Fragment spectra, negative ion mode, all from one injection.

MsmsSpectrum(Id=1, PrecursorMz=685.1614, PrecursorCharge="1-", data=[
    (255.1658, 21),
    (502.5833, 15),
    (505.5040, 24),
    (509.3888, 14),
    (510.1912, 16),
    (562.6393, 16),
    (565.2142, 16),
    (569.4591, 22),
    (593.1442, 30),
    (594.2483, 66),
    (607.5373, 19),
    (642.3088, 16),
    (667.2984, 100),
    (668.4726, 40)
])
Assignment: Ion formula C29H33O19-; adduct and structure open. Another ion of the same compound would help confirm this. Much of the strong signal is not assigned to this ion. Retention time: 36.6 min. CE 35.

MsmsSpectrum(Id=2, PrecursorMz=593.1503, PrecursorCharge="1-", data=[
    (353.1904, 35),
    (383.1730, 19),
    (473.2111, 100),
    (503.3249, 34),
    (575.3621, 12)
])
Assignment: Tentative composition C27H29O15-. A better scan would help confirm this. Much of the strong signal is not assigned to this ion. Retention time: 36.7 min. CE 35.

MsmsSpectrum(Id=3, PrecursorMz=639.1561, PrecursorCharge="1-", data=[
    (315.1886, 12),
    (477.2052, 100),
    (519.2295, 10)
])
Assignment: Tentative composition C28H31O17-. Another ion of the same compound would help confirm this. Much of the strong signal is not assigned to this ion. Retention time: 36.7 min. CE 35.

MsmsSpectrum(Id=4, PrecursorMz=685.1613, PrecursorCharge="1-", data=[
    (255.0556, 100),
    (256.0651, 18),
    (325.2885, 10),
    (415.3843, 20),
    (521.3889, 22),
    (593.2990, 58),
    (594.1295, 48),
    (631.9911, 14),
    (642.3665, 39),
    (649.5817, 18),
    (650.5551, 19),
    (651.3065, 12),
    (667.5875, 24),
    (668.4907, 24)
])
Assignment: Ion formula C29H33O19-; adduct and structure open. Another ion of the same compound would help confirm this. Much of the strong signal is not assigned to this ion. Retention time: 36.7 min. CE 35.

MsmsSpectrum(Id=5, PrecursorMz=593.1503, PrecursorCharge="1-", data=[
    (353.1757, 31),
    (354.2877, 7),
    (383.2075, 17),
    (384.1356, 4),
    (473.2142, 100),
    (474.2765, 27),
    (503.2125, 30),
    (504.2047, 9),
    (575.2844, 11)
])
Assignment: Tentative composition C27H29O15-. A better scan would help confirm this. Much of the strong signal is not assigned to this ion. Retention time: 36.7 min. CE 35.

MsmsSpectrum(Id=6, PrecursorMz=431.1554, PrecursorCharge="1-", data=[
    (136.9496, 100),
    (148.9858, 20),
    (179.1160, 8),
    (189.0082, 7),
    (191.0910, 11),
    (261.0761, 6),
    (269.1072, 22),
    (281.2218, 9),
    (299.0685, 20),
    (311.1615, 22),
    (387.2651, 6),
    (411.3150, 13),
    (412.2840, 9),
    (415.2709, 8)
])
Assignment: Tentative composition C19H27O11-. A better scan would help confirm this. Much of the strong signal is not assigned to this ion. Retention time: 36.7 min. CE 35.

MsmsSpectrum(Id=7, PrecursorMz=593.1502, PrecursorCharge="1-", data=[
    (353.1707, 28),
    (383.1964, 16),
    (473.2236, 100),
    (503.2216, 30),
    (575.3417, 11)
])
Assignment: Tentative composition C27H29O15-. A better scan would help confirm this. Much of the strong signal is not assigned to this ion. Retention time: 36.7 min. CE 35.

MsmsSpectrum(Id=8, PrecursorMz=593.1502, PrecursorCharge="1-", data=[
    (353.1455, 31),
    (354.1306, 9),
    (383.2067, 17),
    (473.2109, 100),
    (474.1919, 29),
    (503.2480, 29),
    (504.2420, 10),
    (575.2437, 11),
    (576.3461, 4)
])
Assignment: Ion formula C27H29O15-; adduct and structure open. A better scan would help confirm this. Much of the strong signal is not assigned to this ion. Retention time: 36.7 min. CE 35.

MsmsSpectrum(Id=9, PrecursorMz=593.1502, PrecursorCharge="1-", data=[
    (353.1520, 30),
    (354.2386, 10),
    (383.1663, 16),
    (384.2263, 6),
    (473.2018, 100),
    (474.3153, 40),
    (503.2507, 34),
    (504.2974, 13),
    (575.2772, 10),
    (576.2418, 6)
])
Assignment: Tentative composition C27H29O15-. A better scan would help confirm this. Much of the strong signal is not assigned to this ion. Retention time: 36.8 min. CE 35.

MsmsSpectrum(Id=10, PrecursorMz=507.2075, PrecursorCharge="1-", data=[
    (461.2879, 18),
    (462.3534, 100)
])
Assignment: Ion formula C22H35O13-; adduct and structure open. A better scan would help confirm this. Much of the strong signal is not assigned to this ion. Retention time: 36.8 min. CE 35.

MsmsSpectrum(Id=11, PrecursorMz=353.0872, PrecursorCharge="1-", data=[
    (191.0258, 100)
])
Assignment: Ion formula C16H17O9-; adduct and structure open. A better scan would help confirm this. Much of the strong signal is not assigned to this ion. Retention time: 36.9 min. CE 35.

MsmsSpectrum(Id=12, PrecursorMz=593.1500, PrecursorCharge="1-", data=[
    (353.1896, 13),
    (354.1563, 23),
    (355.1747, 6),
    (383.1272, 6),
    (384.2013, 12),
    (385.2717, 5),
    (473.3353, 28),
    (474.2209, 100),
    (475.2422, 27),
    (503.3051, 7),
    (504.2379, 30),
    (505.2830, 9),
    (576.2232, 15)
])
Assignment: Tentative composition C27H29O15-. Much of the strong signal is not assigned to this ion. Retention time: 36.9 min. CE 35.

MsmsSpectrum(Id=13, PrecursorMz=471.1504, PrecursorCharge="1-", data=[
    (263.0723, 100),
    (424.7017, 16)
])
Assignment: Formula candidates: C25H29O5P2-, score 0.18. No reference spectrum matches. Retention time: 36.9 min. CE 35.

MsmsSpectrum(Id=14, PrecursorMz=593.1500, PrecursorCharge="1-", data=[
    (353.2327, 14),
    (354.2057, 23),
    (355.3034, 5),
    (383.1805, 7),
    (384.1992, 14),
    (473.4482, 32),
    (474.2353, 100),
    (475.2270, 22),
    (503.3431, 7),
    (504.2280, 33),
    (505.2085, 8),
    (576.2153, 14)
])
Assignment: Ion formula C27H29O15-; adduct and structure open. A better scan would help confirm this. Much of the strong signal is not assigned to this ion. Retention time: 36.9 min. CE 35.

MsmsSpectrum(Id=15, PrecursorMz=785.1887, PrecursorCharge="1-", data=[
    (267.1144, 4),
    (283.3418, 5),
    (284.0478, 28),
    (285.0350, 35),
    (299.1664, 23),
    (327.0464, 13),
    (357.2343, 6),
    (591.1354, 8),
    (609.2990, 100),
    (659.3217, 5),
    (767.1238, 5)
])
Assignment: Tentative composition C37H37O19-. A better scan would help confirm this. Much of the strong signal is not assigned to this ion. Retention time: 36.9 min. CE 35.

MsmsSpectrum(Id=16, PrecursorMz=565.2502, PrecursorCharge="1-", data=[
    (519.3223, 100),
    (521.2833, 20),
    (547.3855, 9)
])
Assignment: Tentative composition C25H41O14-. A better scan would help confirm this. Much of the strong signal is not assigned to this ion. Retention time: 37.3 min. CE 35.

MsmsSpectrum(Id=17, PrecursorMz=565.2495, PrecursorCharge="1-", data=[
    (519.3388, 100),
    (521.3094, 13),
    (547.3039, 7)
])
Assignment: Tentative composition C25H41O14-. A better scan would help confirm this. Much of the strong signal is not assigned to this ion. Retention time: 37.3 min. CE 35.

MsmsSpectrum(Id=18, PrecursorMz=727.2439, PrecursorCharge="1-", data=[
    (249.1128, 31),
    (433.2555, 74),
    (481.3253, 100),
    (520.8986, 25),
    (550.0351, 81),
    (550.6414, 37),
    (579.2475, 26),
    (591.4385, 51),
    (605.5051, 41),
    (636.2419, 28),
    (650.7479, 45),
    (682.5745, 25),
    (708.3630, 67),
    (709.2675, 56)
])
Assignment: Tentative composition C33H43O18-. A better scan would help confirm this. Much of the strong signal is not assigned to this ion. Retention time: 37.3 min. CE 35.

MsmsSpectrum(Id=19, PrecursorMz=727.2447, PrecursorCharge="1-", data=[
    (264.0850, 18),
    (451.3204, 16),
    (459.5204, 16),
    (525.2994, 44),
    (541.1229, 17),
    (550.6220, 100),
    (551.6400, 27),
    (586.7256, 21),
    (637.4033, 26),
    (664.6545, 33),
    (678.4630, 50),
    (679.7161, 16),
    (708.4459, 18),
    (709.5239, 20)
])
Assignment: Tentative composition C33H43O18-. A better scan would help confirm this. Much of the strong signal is not assigned to this ion. Retention time: 37.4 min. CE 35.

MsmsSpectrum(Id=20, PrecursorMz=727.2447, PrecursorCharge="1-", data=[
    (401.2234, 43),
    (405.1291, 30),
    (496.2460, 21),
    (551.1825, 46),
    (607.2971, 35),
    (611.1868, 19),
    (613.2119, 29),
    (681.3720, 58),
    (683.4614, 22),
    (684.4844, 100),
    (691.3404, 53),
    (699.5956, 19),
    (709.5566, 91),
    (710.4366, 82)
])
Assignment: Tentative composition C33H43O18-. A better scan would help confirm this. Much of the strong signal is not assigned to this ion. Retention time: 37.4 min. CE 35.

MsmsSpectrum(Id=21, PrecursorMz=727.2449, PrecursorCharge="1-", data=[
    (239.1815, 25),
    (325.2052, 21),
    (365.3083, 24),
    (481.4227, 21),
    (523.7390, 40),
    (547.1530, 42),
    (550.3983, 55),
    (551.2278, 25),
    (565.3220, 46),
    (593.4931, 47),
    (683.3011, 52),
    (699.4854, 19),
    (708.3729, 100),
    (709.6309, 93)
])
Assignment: Tentative composition C33H43O18-. Much of the strong signal is not assigned to this ion. Retention time: 37.4 min. CE 35.

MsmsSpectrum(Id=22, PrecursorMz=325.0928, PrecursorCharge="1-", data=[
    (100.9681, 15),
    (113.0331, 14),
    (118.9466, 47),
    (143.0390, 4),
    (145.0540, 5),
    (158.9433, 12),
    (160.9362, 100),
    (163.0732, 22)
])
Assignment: Tentative composition C15H17O8-. A better scan would help confirm this. Much of the strong signal is not assigned to this ion. Retention time: 37.5 min. CE 35.

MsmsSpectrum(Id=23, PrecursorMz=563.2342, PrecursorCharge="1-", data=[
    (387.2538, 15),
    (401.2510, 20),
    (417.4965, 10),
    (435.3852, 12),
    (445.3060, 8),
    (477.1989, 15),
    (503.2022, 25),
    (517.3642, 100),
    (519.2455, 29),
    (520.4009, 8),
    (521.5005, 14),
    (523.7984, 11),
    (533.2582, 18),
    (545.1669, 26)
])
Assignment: Tentative composition C25H39O14-. A better scan would help confirm this. Much of the strong signal is not assigned to this ion. Retention time: 37.5 min. CE 35.

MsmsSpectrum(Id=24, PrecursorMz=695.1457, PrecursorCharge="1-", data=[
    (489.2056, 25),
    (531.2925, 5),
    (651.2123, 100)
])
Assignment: Ion formula C30H31O19-; adduct and structure open. A better scan would help confirm this. Much of the strong signal is not assigned to this ion. Retention time: 37.6 min. CE 35.

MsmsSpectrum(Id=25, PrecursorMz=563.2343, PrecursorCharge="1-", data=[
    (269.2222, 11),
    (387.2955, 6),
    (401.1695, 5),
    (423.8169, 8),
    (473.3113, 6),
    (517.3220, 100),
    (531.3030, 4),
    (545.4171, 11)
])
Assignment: Tentative composition C25H39O14-. A better scan would help confirm this. Much of the strong signal is not assigned to this ion. Retention time: 37.6 min. CE 35.

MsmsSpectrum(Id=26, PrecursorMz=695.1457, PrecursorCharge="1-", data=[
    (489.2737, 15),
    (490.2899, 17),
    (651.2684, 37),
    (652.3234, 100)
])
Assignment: Ion formula C30H31O19-; adduct and structure open. A better scan would help confirm this. Much of the strong signal is not assigned to this ion. Retention time: 37.6 min. CE 35.

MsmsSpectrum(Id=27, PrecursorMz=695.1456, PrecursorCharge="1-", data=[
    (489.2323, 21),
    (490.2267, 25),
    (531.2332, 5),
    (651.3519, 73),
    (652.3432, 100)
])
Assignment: Ion formula C30H31O19-; adduct and structure open. A better scan would help confirm this. Much of the strong signal is not assigned to this ion. Retention time: 37.6 min. CE 35.

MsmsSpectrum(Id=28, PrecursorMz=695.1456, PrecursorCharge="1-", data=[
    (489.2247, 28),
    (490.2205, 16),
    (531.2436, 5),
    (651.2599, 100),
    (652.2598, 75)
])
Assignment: Ion formula C30H31O19-; adduct and structure open. A better scan would help confirm this. Much of the strong signal is not assigned to this ion. Retention time: 37.7 min. CE 35.

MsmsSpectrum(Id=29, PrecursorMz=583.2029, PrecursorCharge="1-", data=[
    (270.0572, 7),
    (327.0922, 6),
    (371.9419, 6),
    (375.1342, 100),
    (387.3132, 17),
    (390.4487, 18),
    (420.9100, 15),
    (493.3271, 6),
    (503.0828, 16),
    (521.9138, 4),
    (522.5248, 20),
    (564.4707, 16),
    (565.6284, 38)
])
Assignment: Ion formula C27H35O14-; adduct and structure open. A better scan would help confirm this. Much of the strong signal is not assigned to this ion. Retention time: 37.7 min. CE 35.

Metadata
Listed for the study as a whole: Petroselinum crispum, blank sample
Mass spectrometer: LTQ-FT (Thermo Fisher Scientific)
Sample: treatment: cultivation shelf grown; organism: Petroselinum crispum; cultivar: Paramount
Data set: LC-MS analysis of parsley
